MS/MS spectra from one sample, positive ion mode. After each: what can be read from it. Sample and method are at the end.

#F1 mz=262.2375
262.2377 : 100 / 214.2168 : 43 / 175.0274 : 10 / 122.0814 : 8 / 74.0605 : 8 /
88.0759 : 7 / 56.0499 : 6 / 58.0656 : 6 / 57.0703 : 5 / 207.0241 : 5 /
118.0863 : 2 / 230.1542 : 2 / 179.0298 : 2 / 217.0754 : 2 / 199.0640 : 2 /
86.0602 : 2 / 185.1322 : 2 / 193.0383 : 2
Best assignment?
Peaks explained: 214.2168 C13H28NO+, 122.0814 C4H12NO3+, 74.0605 C3H8NO+. [M+H]+ of C14H31NO3; a weak lead is N,N-bis(2-hydroxyethyl)decan-1-amine oxide, CCCCCCCCCC[N+]([O-])(CCO)CCO or something close to it. RT 4.4 min.
Structure candidates for C14H31NO3 [M+H]+, most likely first: N,N-bis(2-hydroxyethyl)decan-1-amine oxide, CCCCCCCCCC[N+]([O-])(CCO)CCO 0.60; not listed 0.40

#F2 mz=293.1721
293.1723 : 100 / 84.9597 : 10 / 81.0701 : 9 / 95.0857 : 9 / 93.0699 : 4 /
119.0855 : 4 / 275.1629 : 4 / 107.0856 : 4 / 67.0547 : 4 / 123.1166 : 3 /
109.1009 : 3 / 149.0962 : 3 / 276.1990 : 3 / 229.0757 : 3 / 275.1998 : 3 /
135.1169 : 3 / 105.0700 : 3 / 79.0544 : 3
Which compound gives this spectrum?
Ion formula C15H26NaO4+; adduct and structure open. Another ion of the same compound would help confirm this. RT 4.4 min.

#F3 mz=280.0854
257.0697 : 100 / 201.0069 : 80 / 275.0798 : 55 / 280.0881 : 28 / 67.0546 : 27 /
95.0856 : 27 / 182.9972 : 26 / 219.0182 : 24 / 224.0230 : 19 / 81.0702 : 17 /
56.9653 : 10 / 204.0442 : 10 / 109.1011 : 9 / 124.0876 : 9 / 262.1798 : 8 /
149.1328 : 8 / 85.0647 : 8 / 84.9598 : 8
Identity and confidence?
Likely metal adduct ion. RT 4.4 min.

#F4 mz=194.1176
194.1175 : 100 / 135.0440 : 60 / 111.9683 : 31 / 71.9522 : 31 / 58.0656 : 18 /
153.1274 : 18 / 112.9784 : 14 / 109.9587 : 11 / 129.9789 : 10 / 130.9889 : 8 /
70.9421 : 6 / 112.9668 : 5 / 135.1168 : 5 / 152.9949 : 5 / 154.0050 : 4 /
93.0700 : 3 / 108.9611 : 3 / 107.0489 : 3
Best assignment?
Assigned ions: 135.1168 C10H15+, 135.0440 C8H7O2+, 107.0489 C7H7O+, 93.0700 C7H9+, 58.0656 C3H8N+. Ion C11H16NO2+, likely [M]+ of C11H16NO2; structure open. RT 4.4 min.

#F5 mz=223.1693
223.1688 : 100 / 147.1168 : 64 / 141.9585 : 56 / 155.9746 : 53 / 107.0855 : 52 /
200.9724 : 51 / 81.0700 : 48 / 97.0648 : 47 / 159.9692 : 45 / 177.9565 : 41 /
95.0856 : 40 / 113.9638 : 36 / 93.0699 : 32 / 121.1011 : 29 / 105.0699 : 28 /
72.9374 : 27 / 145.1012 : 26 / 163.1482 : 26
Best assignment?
Fragment formulas: 147.1168 C11H15+, 107.0855 C8H11+. Ion formula probably C14H23O2+. RT 4.5 min.

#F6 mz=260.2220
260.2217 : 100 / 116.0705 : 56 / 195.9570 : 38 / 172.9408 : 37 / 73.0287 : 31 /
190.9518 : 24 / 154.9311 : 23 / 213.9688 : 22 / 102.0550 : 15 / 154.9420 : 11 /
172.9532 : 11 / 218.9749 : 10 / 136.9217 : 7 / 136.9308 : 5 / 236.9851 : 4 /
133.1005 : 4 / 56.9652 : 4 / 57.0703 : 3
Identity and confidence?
Assigned ions: 116.0705 C5H10NO2+, 73.0287 C3H5O2+. [M+H]+ of C14H29NO3; a weak lead is CCCCCCCCCCNC(C(=O)O)C(C)O or something close to it. RT 4.5 min.

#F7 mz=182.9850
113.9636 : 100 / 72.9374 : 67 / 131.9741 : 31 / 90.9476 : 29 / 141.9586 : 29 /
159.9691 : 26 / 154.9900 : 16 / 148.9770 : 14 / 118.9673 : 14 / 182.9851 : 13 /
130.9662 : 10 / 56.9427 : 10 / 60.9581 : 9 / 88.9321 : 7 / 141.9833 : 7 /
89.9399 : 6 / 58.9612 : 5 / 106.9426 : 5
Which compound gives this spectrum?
Likely inorganic or metal-containing ion. RT 4.5 min.

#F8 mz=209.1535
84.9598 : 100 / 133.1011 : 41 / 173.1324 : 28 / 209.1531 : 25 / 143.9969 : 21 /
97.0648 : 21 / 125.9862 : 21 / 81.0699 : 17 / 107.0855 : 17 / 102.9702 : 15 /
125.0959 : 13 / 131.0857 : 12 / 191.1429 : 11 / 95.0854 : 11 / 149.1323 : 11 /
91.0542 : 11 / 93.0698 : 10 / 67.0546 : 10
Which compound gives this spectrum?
Fragment formulas: 173.1324 C13H17+, 133.1011 C10H13+, 97.0648 C6H9O+. Ion formula C13H21O2+; adduct and structure open. RT 4.6 min.

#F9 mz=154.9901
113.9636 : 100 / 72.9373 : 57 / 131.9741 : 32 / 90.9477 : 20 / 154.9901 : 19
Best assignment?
Likely inorganic or metal-containing ion. RT 4.7 min.

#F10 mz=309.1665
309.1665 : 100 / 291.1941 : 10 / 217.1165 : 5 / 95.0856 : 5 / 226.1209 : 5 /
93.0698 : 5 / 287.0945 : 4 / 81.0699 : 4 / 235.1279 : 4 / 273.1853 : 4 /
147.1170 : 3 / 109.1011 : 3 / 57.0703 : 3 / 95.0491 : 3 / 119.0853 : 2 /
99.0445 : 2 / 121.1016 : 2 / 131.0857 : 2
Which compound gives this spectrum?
Ion formula probably C15H26NaO5+. Another ion of the same compound would help confirm this. RT 4.7 min.

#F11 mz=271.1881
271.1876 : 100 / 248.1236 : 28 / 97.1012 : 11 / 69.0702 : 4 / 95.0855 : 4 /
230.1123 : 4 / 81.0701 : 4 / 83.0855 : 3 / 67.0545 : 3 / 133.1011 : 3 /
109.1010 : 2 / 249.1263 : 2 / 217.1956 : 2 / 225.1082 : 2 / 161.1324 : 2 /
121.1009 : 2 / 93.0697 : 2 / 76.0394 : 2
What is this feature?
Ion formula probably C13H28NaO4+. Another ion of the same compound would help confirm this. RT 4.7 min.

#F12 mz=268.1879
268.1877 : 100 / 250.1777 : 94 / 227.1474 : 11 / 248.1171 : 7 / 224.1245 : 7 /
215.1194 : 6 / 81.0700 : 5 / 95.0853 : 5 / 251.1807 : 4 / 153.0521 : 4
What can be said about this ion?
Formula candidates: C13H27NNaO3+ (score 0.16, explains 68%). Losses from the precursor: H2O to 250.1777. RT 4.7 min.

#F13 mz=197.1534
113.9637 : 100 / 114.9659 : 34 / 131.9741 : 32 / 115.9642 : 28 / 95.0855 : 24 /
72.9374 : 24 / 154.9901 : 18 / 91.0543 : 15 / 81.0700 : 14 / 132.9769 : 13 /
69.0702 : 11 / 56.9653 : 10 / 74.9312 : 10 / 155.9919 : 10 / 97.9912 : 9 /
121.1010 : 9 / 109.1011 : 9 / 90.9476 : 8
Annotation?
Likely inorganic or metal-containing ion. RT 4.7 min.

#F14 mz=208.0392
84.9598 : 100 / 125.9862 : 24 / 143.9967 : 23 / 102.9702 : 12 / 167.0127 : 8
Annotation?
Probably not a sample metabolite as such: calcium adduct ion, CaC7H10N3O2+. RT 4.7 min.

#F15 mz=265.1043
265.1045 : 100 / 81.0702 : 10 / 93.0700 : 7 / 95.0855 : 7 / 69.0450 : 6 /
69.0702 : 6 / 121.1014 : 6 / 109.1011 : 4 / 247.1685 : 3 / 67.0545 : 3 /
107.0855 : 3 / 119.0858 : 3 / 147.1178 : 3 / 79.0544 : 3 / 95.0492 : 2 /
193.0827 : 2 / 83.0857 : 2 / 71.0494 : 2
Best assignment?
Fragment formulas: 95.0855 C7H11+, 93.0700 C7H9+, 81.0702 C6H9+, 69.0702 C5H9+. Ion formula probably C12H18NaO5+. RT 4.7 min.

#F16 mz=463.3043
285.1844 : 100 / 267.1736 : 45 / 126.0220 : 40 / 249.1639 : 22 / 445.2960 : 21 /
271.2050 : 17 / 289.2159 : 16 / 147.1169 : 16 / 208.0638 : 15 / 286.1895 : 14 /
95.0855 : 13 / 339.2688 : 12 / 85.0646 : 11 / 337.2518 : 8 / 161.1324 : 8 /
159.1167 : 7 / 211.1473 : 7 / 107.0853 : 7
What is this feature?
Assigned ions: 445.2960 C27H41O5+, 285.1844 C19H25O2+, 271.2050 C19H27O+, 249.1639 C19H21+. Ion formula probably C27H43O6+. RT 4.7 min.

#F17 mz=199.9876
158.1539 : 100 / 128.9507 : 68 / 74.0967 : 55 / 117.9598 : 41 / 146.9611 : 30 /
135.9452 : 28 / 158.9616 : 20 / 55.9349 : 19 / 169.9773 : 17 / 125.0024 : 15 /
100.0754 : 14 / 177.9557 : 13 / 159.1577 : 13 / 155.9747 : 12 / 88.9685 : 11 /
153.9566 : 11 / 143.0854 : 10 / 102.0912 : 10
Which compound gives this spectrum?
Likely inorganic or metal-containing ion. RT 4.7 min.

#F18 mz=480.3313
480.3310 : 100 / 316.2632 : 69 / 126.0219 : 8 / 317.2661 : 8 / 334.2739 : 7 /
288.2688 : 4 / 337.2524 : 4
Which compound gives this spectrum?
Ion formula probably C27H46NO6+. A better scan would help confirm this. RT 4.7 min.

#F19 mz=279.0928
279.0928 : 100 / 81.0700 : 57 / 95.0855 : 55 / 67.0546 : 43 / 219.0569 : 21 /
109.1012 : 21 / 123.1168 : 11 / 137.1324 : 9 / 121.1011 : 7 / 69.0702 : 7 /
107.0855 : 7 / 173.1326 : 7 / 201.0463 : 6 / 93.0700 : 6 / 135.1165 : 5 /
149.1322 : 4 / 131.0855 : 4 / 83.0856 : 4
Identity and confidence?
Ion formula C18H16OP+; adduct and structure open. RT 4.8 min.

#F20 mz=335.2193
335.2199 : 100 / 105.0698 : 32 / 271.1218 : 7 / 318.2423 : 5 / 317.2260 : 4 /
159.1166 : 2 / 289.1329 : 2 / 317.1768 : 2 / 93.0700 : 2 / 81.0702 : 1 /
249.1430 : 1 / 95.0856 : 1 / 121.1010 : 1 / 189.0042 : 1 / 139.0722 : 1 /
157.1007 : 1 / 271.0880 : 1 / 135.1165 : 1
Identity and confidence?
Ion C18H32NaO4+, likely [M+Na]+ of C18H32O4; structure open. Another ion of the same compound would help confirm this. RT 4.8 min.

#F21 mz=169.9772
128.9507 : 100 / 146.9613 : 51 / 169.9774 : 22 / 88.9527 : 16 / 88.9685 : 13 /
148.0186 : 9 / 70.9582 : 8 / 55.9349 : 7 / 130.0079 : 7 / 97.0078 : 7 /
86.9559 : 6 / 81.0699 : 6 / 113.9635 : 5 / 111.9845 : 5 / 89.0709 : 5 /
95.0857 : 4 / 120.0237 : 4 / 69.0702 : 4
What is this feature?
Likely inorganic or metal-containing ion. RT 4.8 min.

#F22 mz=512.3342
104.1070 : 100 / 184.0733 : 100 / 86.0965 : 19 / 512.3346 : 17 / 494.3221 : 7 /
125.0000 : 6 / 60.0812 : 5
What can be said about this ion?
Assigned ions: 184.0733 C5H15NO4P+, 104.1070 C5H14NO+. A weak lead: LPC 16:0;O, C24H50NO8P, [M+H]+. RT 4.8 min.

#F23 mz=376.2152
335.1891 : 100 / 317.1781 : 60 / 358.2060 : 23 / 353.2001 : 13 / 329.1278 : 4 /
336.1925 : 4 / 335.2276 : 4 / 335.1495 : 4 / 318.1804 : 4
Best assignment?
Formula candidates: C18H34NO5S+ (score 0.67, explains 60%). The first would be C18H33NO5S as [M+H]+. If C18H34NO5S+: main product ions: 358.2060 C18H32NO4S+, 335.1891 C16H31O5S+, 317.1781 C16H29O4S+. Losses from the precursor: H2O to 358.2060. RT 4.8 min.

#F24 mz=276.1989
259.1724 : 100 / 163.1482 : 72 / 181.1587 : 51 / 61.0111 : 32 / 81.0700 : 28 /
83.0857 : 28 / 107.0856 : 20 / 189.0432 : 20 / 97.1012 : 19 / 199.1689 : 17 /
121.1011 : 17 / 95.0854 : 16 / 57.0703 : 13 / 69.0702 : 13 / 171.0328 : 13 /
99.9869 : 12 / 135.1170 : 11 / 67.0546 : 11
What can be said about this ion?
Formula candidates: C14H30NO2S+ (score 0.87, explains 88%). The first would be C14H29NO2S as [M+H]+. If C14H30NO2S+: fragment formulas: 259.1724 C14H27O2S+, 163.1482 C12H19+. Losses from the precursor: NH3 to 259.1724. RT 4.8 min.

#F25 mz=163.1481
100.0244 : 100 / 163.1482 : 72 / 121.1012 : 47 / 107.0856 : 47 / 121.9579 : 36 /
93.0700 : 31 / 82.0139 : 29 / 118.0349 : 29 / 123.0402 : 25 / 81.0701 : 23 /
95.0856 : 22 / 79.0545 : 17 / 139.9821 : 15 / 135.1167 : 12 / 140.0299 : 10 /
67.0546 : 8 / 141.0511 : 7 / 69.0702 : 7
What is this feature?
Ion formula C12H19+; adduct and structure open. May be an in-source fragment. RT 4.9 min.

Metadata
Organism: Mus musculus
Mass spectrometer: Q Exactive
Sample: strain: C57BL/6N; material: serum; extract: methanol-water (4:1); method: C18 reverse phase, positive mode, Q Exactive; treatment: sleep deprivation
Dataset: ONR Primary - plasma
MassIVE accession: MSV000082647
